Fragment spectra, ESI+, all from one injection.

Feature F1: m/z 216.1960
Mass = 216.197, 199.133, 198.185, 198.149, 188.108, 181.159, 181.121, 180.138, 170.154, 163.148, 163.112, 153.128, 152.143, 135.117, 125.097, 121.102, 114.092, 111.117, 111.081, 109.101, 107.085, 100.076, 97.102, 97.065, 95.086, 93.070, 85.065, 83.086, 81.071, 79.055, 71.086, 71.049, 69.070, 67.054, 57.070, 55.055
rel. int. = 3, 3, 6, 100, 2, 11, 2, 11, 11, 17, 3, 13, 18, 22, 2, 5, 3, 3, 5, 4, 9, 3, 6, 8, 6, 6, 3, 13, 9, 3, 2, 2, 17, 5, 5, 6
ion = C12H26NO2+ precursor, -, C12H24NO+ loss of H2O, -, -, C12H21O+ loss of H2O + NH3, -, -, C10H20NO+ loss of C2H6O, C12H19+ loss of 2 H2O + NH3, -, C10H17O+ loss of C2H9NO, C10H18N+ loss of C2H8O2, C10H15+ loss of C2H11NO2, -, C9H13+ loss of C3H13NO2, -, -, C7H11O+ loss of C5H15NO, -, C8H11+ loss of C4H15NO2, -, C7H13+ loss of C5H13NO2, C6H9O+ loss of C6H17NO, C7H11+ loss of C5H15NO2, C7H9+ loss of C5H17NO2, -, C6H11+ loss of C6H15NO2, C6H9+ loss of C6H17NO2, -, -, -, C5H9+ loss of C7H17NO2, C5H7+ loss of C7H19NO2, C4H9+ loss of C8H17NO2, C4H7+ loss of C8H19NO2
Annotation: The ion is C12H26NO2+. Observed at 1.4 min. CE 30.

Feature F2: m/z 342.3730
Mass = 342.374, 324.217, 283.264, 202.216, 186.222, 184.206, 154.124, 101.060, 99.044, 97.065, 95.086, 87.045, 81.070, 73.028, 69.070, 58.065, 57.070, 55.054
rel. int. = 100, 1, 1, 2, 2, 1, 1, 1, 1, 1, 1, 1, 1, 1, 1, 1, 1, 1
ion = C22H48NO+ precursor, -, -, C12H28NO+ loss of C10H20, C12H28N+ loss of C10H20O, C12H26N+ loss of C10H22O, -, -, -, -, C7H11+, -, C6H9+, -, C5H9+, C3H8N+, C4H9+, C4H7+
Annotation: Ion C22H48NO+, likely [M]+ of C22H48NO; structure open. Observed at 1.5 min. CE 30.
Candidates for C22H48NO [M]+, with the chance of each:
  0.15 CCCCCCCCCC[N+](C)(C)CCCCCCCCCCO (in silico)
  0.04 decyl-(2-hydroxydecyl)-dimethylazanium, CCCCCCCCCC[N+](C)(C)CC(O)CCCCCCCC
  0.81 none of these

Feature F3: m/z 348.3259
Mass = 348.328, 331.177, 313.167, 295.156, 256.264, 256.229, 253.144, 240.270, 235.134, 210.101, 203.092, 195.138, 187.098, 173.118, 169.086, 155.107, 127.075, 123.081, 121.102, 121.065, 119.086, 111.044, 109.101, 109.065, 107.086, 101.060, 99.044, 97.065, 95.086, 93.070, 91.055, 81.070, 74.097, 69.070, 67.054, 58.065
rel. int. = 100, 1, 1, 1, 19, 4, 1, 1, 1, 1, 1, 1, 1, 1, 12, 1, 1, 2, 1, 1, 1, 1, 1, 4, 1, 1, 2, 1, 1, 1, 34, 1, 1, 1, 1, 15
ion = C23H42NO+ precursor, -, -, -, C16H34NO+ loss of C7H8, -, -, -, -, -, -, -, -, -, -, -, -, C8H11O+, -, -, -, -, -, C7H9O+, -, -, -, -, -, -, C7H7+, -, -, -, -, C3H8N+
Annotation: Ion C23H42NO+, likely [M]+ of C23H42NO; structure open. Class: Benzene and substituted derivatives. The spectrum may be mixed. Observed at 1.5 min. CE 30.
Candidates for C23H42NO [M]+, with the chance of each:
  0.18 C[N+](C)(CCCCCCCCCCCCCCO)Cc1ccccc1 (in silico)
  0.82 none of these

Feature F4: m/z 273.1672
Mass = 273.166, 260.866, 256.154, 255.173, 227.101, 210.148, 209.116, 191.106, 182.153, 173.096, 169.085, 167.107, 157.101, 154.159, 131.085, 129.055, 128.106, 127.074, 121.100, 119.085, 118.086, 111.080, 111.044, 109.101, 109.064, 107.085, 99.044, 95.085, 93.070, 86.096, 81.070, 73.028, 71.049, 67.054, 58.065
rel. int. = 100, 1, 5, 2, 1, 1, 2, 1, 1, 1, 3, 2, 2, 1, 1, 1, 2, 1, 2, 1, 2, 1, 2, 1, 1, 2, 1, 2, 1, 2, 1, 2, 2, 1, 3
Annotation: Low-mass fragments fit 154.159 C10H20N+, 95.085 C7H11+, 93.070 C7H9+, 86.096 C5H12N+, 81.070 C6H9+, 73.028 C3H5O2+, 71.049 C4H7O+, 67.054 C5H7+, 58.065 C3H8N+. Often a marker: 86.096 (leucine or isoleucine immonium); isomers are possible. Observed at 1.5 min. CE 30.

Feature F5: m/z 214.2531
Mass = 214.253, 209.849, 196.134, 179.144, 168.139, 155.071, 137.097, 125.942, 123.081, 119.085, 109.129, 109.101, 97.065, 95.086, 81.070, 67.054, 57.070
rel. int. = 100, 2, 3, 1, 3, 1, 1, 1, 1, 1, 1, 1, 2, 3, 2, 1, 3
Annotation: Best ion formula, uncertain: C14H32N+. The call may need more than this one scan. Observed at 1.5 min. CE 30.

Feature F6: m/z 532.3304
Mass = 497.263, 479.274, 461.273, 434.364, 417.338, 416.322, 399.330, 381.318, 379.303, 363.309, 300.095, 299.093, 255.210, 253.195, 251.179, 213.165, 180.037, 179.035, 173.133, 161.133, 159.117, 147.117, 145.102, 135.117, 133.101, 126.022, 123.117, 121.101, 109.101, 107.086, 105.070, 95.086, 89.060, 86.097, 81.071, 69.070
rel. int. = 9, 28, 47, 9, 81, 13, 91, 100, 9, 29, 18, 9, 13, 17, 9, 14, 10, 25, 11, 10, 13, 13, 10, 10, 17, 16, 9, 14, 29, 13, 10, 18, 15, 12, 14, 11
ion = -, -, C27H41O4S+ loss of H9NO3, C27H48NO3+ loss of H2O4S, -, -, C24H47O2S+ loss of C3H3NO5, -, C24H43OS+ loss of C3H7NO6, C24H43S+ loss of C3H7NO7, -, -, C19H27+, C19H25+, C19H23+, C16H21+, -, C9H7O4+, C13H17+, C12H17+, C12H15+, C11H15+, C11H13+, C10H15+, C10H13+, -, C9H15+, C9H13+, C8H13+, C8H11+, C8H9+, C7H11+, -, -, C6H9+, C5H9+
Annotation: Ion C27H50NO7S+, likely [M+NH4]+ of C27H46O7S; structure open. Class: Steroids and steroid derivatives. Observed at 1.5 min. CE 30.

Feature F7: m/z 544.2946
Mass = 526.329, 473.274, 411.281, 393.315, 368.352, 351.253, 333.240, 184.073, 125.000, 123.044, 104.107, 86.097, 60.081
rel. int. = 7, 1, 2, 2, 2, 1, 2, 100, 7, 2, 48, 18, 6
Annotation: Low-mass fragments fit 104.107 C5H14NO+, 86.097 C5H12N+, 60.081 C3H10N+. Often a marker: 104.107 (choline); isomers are possible. Observed at 1.5 min. CE 30.

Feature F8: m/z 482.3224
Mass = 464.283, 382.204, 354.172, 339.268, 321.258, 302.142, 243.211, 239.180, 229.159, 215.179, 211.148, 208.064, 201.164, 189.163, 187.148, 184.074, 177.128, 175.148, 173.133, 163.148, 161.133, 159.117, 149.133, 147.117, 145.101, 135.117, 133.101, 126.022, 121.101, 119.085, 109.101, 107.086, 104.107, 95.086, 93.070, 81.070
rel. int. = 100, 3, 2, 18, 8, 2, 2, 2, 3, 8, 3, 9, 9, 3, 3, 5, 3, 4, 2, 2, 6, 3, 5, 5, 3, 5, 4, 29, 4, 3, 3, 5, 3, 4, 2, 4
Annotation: Low-mass fragments fit 161.133 C12H17+, 149.133 C11H17+, 147.117 C11H15+, 135.117 C10H15+. The spectrum may be mixed. Observed at 1.6 min. CE 30.

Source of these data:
Mass spectrometer: Thermo Q Exactive HF hybrid Orbitrap
Run type: pooled QC
This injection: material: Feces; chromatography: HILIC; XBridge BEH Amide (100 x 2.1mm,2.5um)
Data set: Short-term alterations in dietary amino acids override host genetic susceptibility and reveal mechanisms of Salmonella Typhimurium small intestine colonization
